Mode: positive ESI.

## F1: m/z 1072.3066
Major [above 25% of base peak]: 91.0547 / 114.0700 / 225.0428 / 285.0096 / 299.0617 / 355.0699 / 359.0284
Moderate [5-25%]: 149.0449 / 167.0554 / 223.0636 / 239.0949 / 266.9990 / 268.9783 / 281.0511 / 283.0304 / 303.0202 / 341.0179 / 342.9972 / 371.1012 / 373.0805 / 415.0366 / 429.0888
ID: Reads as siloxane background ion. Confidence 0.95. tR 21.8 min.

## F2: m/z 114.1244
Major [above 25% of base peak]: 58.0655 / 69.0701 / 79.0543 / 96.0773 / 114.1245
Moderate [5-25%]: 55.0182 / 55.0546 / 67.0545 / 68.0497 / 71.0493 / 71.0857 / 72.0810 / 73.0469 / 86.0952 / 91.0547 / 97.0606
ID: No formula scored well. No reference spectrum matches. tR 21.8 min.

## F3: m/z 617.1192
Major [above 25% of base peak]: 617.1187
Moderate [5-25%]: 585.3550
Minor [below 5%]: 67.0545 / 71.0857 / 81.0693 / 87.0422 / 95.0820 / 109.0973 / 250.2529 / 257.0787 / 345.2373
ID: Low-mass fragments fit 81.0693 C6H9+, 71.0857 C5H11+. No formula scored well. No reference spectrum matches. tR 22.0 min.

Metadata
Sample origin: Caenorhabditis elegans
Instrument: Q Exactive HF
Study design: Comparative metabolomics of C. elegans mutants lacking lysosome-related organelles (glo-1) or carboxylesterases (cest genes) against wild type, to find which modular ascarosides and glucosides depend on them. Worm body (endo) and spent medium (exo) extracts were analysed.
This injection: method: positive ion mode; genotype: cest-33 mutant; material: spent medium (exo-metabolome)
Data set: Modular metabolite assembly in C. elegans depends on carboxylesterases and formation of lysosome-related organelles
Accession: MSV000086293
